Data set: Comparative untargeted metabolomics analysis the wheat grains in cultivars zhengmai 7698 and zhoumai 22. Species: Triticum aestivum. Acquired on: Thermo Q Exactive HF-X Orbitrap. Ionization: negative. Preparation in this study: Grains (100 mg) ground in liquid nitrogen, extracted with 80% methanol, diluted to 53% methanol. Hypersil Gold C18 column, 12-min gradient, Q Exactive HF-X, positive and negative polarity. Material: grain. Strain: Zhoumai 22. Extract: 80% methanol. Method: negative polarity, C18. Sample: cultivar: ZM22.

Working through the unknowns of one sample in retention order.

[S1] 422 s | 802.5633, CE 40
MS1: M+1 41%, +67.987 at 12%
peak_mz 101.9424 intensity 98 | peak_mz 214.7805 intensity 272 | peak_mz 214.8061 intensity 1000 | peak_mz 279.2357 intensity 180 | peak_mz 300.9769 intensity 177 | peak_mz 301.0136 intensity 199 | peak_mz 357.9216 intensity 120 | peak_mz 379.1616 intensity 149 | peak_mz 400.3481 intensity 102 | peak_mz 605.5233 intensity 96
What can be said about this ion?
Composition C43H81NO10P-; not identified further. A better scan would help confirm this. Some main peaks are unassigned, so the spectrum may be mixed.

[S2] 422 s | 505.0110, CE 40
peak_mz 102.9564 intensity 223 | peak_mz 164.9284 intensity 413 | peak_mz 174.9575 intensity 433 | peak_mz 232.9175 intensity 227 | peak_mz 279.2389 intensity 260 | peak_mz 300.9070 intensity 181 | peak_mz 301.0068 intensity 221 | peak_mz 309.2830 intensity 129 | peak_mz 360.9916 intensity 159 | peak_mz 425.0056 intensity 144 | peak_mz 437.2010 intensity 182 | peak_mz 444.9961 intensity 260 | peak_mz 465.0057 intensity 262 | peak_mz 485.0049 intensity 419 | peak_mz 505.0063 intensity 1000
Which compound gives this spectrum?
Likely inorganic or metal-containing ion. A better scan would help confirm this. The spectrum may be mixed.

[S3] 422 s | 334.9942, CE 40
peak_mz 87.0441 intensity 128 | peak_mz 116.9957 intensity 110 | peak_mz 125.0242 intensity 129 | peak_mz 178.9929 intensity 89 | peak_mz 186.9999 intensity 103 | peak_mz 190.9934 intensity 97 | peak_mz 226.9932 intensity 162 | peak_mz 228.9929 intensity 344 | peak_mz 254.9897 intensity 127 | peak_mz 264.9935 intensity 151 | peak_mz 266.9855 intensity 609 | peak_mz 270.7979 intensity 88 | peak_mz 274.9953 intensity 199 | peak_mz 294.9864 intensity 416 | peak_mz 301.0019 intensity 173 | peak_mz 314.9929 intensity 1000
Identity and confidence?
Unassigned. The spectrum may be mixed.

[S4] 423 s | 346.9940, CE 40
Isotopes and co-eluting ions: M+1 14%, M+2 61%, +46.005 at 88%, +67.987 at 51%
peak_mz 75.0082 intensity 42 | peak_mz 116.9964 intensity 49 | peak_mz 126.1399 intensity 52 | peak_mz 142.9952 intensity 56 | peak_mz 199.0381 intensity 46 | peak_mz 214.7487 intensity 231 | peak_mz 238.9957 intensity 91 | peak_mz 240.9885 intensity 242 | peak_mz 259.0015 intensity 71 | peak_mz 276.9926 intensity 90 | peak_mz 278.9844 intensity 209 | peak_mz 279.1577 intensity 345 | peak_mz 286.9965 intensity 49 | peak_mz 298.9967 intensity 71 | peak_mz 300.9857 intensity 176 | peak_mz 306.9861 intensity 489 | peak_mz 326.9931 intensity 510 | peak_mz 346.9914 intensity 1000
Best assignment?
Neutral losses: CH2O2 to 300.9857.

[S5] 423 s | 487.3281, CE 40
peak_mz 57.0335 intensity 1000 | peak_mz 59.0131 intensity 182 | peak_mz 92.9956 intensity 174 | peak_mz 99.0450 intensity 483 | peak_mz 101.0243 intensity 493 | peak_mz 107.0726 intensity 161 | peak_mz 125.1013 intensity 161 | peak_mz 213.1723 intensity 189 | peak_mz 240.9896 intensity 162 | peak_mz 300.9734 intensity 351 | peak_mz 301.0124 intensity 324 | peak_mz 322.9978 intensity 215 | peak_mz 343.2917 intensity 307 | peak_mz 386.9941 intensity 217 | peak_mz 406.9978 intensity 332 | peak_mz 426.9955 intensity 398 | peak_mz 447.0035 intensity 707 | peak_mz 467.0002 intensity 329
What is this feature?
Not annotated. The spectrum may be mixed.

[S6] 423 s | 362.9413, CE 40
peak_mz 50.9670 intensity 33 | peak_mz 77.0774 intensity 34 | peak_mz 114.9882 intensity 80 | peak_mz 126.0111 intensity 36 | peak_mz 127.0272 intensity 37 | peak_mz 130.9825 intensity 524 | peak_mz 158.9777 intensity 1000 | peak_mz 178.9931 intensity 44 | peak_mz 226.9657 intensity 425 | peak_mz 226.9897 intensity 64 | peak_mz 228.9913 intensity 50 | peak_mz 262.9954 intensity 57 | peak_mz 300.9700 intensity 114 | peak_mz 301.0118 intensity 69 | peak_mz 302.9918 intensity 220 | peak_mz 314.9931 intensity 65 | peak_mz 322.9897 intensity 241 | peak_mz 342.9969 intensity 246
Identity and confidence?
Likely inorganic or metal-containing ion. The spectrum may be mixed.

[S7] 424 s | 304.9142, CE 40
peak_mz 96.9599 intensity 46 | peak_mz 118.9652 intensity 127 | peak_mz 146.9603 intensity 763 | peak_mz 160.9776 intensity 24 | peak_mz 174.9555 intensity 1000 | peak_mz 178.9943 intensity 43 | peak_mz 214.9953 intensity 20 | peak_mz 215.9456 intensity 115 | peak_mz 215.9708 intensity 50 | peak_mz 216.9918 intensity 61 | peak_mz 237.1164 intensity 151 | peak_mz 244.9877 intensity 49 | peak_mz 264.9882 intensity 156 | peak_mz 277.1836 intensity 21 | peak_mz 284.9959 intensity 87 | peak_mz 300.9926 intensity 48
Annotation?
Likely inorganic or metal-containing ion. The spectrum may be mixed.

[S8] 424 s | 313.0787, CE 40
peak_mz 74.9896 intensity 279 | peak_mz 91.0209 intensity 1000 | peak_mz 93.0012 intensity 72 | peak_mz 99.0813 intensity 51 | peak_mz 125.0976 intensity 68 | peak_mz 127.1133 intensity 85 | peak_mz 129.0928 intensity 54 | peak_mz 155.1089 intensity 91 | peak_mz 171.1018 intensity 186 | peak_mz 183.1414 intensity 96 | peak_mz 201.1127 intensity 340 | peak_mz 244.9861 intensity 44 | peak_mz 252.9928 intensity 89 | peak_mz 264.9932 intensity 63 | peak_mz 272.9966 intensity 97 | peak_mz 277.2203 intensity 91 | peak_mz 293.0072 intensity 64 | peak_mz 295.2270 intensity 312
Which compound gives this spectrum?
No annotation. The spectrum may be mixed.

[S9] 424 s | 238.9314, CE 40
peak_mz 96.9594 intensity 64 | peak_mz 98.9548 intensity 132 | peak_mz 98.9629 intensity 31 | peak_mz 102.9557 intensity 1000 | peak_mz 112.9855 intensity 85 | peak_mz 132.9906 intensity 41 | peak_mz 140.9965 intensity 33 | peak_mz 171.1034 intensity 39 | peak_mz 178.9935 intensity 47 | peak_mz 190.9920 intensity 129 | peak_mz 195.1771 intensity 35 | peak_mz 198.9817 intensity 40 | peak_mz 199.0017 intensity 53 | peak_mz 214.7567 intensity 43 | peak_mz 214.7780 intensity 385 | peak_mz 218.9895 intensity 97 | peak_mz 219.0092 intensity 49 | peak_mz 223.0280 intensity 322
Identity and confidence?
Reads as salt cluster ion (C3H3O6ClNa3-). The spectrum may be mixed.

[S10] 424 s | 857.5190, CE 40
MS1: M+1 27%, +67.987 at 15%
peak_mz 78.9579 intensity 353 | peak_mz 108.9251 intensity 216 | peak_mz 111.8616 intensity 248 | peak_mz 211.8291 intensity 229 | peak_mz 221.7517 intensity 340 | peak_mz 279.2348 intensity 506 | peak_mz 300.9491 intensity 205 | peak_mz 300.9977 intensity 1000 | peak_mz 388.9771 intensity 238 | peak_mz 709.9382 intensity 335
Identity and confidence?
Tentative composition C45H78O13P-.

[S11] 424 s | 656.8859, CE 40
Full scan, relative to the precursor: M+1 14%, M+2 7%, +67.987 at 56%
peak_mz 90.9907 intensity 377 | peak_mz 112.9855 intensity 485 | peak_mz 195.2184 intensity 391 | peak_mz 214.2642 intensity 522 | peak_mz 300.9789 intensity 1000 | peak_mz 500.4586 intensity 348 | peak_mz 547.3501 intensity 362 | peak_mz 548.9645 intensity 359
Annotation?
Likely inorganic or metal-containing ion. A better scan would help confirm this.

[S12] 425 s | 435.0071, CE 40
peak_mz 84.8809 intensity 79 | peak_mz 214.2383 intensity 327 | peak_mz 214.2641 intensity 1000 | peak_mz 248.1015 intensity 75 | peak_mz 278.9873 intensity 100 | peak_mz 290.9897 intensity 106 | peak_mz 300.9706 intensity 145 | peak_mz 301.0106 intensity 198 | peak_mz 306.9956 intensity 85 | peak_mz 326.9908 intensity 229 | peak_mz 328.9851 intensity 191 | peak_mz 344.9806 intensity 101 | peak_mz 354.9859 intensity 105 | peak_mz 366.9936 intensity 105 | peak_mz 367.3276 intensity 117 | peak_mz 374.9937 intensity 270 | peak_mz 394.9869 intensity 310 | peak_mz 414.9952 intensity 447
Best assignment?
Tentative composition C14H10F7N2O2S2-. A better scan would help confirm this. The spectrum may be mixed.

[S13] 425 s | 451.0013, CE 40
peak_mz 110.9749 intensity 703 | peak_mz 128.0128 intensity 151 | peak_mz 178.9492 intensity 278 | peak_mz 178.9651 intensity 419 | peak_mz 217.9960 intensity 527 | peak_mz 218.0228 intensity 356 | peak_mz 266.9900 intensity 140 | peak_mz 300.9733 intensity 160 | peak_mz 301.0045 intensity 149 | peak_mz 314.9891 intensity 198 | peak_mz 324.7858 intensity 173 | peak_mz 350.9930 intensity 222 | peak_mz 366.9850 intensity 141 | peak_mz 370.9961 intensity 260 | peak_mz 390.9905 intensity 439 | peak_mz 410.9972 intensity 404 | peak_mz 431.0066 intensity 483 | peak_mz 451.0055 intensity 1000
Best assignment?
Likely inorganic or metal-containing ion. A better scan would help confirm this. The spectrum may be mixed.

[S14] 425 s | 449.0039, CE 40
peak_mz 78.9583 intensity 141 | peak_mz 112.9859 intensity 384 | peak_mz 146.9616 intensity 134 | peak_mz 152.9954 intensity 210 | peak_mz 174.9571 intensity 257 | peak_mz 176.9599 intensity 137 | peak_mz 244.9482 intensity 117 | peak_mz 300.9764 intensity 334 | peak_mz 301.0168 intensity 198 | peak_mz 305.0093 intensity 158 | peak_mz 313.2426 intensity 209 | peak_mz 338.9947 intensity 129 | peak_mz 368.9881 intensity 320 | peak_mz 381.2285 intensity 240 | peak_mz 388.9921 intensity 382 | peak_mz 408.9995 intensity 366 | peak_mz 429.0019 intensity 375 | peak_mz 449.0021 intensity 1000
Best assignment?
Likely metal adduct ion. The spectrum may be mixed.

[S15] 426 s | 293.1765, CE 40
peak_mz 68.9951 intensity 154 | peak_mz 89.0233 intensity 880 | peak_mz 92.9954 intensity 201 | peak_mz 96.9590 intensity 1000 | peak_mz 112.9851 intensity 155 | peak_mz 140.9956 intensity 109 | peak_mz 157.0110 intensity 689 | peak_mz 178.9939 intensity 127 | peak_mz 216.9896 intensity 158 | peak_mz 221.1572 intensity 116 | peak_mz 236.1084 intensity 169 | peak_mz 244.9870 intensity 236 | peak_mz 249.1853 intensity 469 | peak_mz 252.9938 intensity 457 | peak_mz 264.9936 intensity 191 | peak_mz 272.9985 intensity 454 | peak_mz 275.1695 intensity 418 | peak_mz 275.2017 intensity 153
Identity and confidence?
Neutral losses: CO2 to 249.1853. The spectrum may be mixed.

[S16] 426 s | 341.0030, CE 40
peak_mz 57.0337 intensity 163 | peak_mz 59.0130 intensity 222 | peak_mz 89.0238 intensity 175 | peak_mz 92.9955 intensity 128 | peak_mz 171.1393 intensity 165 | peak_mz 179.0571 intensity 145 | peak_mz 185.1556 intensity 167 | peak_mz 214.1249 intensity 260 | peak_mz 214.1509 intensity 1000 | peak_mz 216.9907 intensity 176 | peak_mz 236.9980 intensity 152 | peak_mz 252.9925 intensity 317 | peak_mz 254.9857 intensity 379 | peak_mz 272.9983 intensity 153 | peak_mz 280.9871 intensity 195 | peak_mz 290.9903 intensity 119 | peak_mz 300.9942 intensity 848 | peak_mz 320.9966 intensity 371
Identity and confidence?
Unknown. The spectrum may be mixed.

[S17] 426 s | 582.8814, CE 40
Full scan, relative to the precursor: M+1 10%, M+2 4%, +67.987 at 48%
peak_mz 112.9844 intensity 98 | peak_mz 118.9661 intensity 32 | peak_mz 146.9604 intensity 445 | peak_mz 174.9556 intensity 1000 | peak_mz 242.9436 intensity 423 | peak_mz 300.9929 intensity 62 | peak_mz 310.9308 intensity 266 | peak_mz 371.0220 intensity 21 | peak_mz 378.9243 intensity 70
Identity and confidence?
Likely inorganic or metal-containing ion.

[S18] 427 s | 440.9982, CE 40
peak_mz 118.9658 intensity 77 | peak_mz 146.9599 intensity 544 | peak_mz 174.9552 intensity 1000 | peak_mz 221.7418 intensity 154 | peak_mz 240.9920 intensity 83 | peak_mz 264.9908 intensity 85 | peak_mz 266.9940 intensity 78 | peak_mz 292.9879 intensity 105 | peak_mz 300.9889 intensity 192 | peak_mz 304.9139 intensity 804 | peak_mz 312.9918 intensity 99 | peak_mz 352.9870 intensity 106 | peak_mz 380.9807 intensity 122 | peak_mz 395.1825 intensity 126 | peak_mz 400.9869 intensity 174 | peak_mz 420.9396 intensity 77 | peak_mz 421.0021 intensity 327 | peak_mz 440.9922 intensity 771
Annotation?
Likely inorganic or metal-containing ion. The spectrum may be mixed.

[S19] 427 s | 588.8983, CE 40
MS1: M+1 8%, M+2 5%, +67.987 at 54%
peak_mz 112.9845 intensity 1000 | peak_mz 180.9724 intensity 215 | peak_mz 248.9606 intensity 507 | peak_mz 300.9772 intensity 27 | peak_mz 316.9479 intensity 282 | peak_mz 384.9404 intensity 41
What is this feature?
Likely inorganic or metal-containing ion.

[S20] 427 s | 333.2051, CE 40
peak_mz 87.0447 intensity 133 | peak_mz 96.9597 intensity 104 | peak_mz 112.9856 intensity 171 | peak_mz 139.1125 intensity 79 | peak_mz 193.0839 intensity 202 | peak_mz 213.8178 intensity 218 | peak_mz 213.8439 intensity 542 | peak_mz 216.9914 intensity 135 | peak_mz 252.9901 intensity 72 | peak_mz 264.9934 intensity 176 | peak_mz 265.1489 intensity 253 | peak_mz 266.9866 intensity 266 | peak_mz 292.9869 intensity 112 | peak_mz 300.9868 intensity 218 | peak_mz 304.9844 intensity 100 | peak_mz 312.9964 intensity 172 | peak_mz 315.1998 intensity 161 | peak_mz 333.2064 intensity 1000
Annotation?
No annotation. The spectrum may be mixed.

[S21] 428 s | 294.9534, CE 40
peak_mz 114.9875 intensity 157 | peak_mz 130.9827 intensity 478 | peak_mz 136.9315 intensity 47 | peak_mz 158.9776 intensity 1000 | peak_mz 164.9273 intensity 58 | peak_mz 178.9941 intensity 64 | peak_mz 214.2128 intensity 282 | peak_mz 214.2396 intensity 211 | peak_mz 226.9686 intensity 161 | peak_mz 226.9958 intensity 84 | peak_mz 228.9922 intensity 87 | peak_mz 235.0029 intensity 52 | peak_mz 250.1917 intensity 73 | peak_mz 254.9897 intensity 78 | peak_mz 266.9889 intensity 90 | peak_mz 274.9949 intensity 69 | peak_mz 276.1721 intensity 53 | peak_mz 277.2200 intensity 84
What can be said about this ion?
Likely inorganic or metal-containing ion. A better scan would help confirm this. The spectrum may be mixed.

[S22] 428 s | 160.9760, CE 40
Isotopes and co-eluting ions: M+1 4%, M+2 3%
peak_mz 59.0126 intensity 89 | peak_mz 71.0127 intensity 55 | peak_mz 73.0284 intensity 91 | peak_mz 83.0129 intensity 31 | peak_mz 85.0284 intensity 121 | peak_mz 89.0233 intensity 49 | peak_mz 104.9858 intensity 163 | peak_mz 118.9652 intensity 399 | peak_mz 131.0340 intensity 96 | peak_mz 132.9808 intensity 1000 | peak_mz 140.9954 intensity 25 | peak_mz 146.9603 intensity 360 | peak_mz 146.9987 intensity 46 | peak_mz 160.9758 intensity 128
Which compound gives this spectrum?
Neutral losses: CO to 132.9808, C2H2O to 118.9652.

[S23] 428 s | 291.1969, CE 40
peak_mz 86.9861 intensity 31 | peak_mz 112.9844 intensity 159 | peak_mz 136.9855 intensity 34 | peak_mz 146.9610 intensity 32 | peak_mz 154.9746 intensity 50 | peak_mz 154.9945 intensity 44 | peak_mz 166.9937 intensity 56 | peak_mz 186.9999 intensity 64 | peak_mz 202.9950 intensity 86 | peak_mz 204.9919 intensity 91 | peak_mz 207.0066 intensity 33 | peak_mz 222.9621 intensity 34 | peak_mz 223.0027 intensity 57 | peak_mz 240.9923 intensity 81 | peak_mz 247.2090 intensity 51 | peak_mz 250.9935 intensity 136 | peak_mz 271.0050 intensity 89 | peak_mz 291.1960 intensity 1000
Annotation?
Composition C18H27O3-; not identified further. Another ion of the same compound would help confirm this. The spectrum may be mixed.

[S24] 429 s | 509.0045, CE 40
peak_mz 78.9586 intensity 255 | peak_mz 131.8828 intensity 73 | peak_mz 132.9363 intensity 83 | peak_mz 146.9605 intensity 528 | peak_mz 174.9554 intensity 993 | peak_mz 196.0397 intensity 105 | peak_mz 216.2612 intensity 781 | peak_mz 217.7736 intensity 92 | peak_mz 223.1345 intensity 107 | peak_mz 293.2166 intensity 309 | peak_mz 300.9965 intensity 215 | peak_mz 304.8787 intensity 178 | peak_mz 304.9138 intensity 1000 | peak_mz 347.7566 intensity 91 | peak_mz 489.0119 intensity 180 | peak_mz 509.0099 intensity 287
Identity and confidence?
Likely inorganic or metal-containing ion. The spectrum may be mixed.

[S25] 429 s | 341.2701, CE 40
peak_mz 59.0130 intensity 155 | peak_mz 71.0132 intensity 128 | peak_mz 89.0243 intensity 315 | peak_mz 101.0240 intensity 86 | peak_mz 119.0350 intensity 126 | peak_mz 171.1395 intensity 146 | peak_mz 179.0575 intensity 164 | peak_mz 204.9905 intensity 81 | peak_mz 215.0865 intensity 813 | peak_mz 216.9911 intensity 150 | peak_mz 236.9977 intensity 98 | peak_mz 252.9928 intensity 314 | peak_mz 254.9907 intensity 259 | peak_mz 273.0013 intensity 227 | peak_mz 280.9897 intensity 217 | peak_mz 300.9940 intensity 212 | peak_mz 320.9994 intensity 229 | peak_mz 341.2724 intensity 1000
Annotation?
Not annotated. The spectrum may be mixed.
